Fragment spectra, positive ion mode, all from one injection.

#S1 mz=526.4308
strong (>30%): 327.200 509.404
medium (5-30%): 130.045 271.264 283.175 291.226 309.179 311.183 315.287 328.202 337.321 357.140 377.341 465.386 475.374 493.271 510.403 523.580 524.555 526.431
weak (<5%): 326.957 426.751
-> Tentative composition C27H60NO8+. Likely class: Organooxygen compounds. This scan alone may not settle the call. Eluted at 27.7 min.
Peak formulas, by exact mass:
m/z 271.264 C17H35O2+
m/z 283.175 C12H27O7+
m/z 327.200 C14H31O8+ loss of C13H29N
m/z 377.341 C25H45O2+ loss of C2H15NO6
m/z 509.404 C27H57O8+ loss of NH3
m/z 510.403 C26H56NO8+ loss of CH4
m/z 526.431 C27H60NO8+ precursor

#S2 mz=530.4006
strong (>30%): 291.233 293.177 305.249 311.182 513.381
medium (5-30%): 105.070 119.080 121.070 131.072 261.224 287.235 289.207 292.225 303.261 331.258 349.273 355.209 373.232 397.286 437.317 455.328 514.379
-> Tentative composition C29H56NO7+. Eluted at 27.8 min.

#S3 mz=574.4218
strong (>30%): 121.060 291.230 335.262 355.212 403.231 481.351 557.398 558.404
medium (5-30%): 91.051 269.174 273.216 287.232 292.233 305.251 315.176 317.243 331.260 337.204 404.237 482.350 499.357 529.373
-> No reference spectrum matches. Formula candidates: C33H56N3O5+ 0.47. Eluted at 27.8 min.

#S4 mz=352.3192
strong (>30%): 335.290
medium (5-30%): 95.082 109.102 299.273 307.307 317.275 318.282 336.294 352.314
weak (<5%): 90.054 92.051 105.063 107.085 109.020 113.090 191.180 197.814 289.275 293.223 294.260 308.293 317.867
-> Tentative composition C22H42NO2+. This scan alone may not settle the call. Eluted at 27.9 min.
Peak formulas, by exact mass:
m/z 107.085 C8H11+
m/z 109.102 C8H13+
m/z 299.273 C22H35+ loss of 2 H2O + NH3
m/z 308.293 C20H38NO+ loss of C2H4O
m/z 335.290 C22H39O2+ loss of NH3

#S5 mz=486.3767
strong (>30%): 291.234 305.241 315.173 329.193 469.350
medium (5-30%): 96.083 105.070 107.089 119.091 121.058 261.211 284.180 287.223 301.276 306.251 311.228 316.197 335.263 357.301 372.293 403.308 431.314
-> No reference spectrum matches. Formula: undetermined. Mass differences fit NH3 to 469.350. Eluted at 27.9 min.

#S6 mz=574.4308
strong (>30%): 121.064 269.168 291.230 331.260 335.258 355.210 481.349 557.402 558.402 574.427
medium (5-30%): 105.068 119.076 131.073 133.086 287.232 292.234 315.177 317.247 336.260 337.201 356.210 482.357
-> Tentative composition C31H60NO8+. Eluted at 28.0 min.
Peak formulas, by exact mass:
m/z 105.068 C8H9+
m/z 121.064 C8H9O+
m/z 287.232 C20H31O+
m/z 291.230 C19H31O2+
m/z 315.177 C16H27O6+
m/z 481.349 C28H49O6+ loss of C3H11NO2
m/z 557.402 C31H57O8+ loss of NH3
m/z 574.427 C31H60NO8+ precursor

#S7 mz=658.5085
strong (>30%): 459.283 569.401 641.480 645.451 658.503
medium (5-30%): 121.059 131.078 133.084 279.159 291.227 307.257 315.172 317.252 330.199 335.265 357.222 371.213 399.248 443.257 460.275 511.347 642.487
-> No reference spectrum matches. Formula: undetermined. Mass differences fit NH3 to 641.480. Eluted at 28.0 min.

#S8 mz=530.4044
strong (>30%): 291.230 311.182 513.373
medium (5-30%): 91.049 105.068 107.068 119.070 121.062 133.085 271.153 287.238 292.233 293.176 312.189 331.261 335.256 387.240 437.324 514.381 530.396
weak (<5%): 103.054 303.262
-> Tentative composition C29H56NO7+. Eluted at 28.2 min.
Peak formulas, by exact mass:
m/z 105.068 C8H9+
m/z 107.068 C4H11O3+
m/z 119.070 C5H11O3+
m/z 271.153 C14H23O5+
m/z 287.238 C20H31O+
m/z 291.230 C19H31O2+
m/z 387.240 C20H35O7+ loss of C9H21N
m/z 437.324 C26H45O5+ loss of C3H11NO2
m/z 513.373 C29H53O7+ loss of NH3
m/z 530.396 C29H56NO7+ precursor

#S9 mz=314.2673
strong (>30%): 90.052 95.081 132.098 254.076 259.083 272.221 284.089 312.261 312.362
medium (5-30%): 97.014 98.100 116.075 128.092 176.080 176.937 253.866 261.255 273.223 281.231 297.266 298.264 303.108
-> Tentative composition C18H36NO3+. Some main peaks are unassigned, so the spectrum may be mixed. Eluted at 28.3 min.

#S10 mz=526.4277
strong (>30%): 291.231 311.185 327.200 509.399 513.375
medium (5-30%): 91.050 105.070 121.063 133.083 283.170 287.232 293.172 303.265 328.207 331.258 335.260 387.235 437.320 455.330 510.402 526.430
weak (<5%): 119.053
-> Tentative composition C27H60NO8+. Some main peaks are unassigned, so the spectrum may be mixed. Eluted at 28.3 min.

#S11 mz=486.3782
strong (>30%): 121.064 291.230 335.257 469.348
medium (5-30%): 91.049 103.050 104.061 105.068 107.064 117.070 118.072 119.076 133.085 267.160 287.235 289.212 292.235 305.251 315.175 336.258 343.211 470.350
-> Tentative composition C27H52NO6+. Some main peaks are unassigned, so the spectrum may be mixed. Eluted at 28.4 min.

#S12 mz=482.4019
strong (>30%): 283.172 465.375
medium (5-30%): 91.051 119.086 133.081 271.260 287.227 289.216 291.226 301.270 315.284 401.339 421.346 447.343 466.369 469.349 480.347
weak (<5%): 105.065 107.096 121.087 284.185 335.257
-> Likely formula C25H52O7 ([M+NH4]+, ion C25H56NO7+). This scan alone may not settle the call. Eluted at 28.5 min.
Peak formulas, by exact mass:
m/z 119.086 C9H11+
m/z 283.172 C12H27O7+ loss of C13H29N
m/z 421.346 C23H49O6+ loss of C2H7NO
m/z 465.375 C25H53O7+ loss of NH3
m/z 466.369 C24H52NO7+ loss of CH4
Ranked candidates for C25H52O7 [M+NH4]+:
CCCCCCCCCCCCCOCCOCCOCCOCCOCCOCCO, p=0.24
CCCCCCCCCCCC(C)OCCOCCOCCOCCOCCOCCO (in silico), p=0.04
something else, p=0.72

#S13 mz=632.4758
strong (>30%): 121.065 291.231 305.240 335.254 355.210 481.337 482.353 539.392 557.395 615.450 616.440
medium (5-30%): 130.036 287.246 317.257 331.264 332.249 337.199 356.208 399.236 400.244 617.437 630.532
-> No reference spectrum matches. Formula: undetermined. Mass differences fit NH3 to 615.450. Eluted at 28.5 min.

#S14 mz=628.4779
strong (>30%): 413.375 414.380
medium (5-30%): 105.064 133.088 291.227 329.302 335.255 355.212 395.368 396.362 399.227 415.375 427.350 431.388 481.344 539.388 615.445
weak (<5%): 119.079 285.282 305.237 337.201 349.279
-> Tentative composition C35H66NO8+. Eluted at 28.8 min.

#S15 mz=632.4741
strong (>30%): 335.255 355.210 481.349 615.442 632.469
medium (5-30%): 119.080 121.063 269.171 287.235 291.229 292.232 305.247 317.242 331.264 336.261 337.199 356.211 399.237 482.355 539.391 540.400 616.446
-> Tentative composition C34H66NO9+. Eluted at 28.9 min.
Peak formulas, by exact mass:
m/z 121.063 C8H9O+
m/z 269.171 C15H25O4+
m/z 287.235 C20H31O+
m/z 291.229 C19H31O2+
m/z 305.247 C20H33O2+
m/z 331.264 C22H35O2+
m/z 335.255 C21H35O3+
m/z 337.199 C19H29O5+
m/z 539.391 C31H55O7+ loss of C3H11NO2
m/z 615.442 C34H63O9+ loss of NH3
m/z 632.469 C34H66NO9+ precursor

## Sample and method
Organism or sample type: Bacteria (unidentified marine isolate)
Mass spectrometer: micrOTOF-Q II
Material: bacterial culture extract
Insecticidal activity class: C
Extract: ethyl acetate
Medium: A1 liquid medium
Method: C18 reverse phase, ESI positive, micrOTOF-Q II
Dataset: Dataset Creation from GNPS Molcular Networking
Tags: Marine, Bacteria
